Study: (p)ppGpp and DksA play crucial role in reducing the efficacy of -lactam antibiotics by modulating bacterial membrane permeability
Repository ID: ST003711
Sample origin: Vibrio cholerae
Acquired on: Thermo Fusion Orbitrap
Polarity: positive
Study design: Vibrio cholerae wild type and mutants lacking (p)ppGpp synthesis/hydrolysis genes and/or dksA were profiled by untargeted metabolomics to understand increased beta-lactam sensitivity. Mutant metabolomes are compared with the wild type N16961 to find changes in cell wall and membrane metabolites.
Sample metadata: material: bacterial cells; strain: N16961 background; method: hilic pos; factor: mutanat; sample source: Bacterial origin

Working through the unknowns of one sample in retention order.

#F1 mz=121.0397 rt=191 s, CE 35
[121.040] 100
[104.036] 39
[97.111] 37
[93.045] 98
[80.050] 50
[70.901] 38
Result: Ion C6H5N2O+, likely [M+H]+ of C6H4N2O; structure open.

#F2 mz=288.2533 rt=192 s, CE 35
[288.254] 100 = C16H34NO3+ (precursor)
[144.102] 38 = C7H14NO2+
[130.087] 14 = C6H12NO2+
[118.087] 36 = C5H12NO2+
[112.896] 13
[88.076] 21 = C4H10NO+
[74.060] 12 = C3H8NO+
[72.081] 11 = C4H10N+
[71.049] 11 = C4H7O+
[70.065] 13 = C4H8N+
Result: Ion C16H34NO3+, likely [M+H]+ of C16H33NO3; structure open. Estimated probability 0.87.

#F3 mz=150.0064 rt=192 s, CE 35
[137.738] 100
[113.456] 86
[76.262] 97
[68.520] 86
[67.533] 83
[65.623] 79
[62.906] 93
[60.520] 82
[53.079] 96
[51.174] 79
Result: Composition C4H5KN3O+; not identified further. This ion alone may not settle the call. Much of the strong signal is not assigned to this ion.

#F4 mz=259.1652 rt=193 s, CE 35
[212.132] 9
[178.805] 8
[149.092] 8 = C5H13N2O3+
[128.046] 11
[115.070] 9
[114.092] 100 = C6H12NO+
[110.035] 15
[96.081] 11 = C6H10N+
[65.970] 8
Result: Tentative composition C12H23N2O4+. Estimated probability 0.58.

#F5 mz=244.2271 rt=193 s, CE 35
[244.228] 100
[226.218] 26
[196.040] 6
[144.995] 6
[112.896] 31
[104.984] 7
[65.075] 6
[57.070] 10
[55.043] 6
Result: Composition C14H30NO2+; not identified further. This scan alone may not settle the call.

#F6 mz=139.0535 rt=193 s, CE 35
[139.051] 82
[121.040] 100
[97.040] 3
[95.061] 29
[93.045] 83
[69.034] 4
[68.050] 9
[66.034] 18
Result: No confident match or formula.

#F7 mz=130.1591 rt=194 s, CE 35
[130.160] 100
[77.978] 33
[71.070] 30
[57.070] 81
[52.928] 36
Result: Composition C8H20N+; not identified further.

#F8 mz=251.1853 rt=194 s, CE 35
[248.773] 4
[236.817] 5
[228.163] 4
[206.082] 7
[143.825] 5
[132.841] 5
[126.025] 5
[59.050] 100 = C3H7O+
[57.034] 17 = C3H5O+
Result: Tentatively Tetrapropylene glycol, CC(O)COC(C)COC(C)COC(C)CO (C12H26O5, [M+H]+). Estimated probability 0.65.
Candidates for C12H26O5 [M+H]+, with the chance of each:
  Tetrapropylene glycol, CC(O)COC(C)COC(C)COC(C)CO (0.65)
  CC(O)COC(C)COCC(C)OCC(C)O (0.04)
  other (0.31)
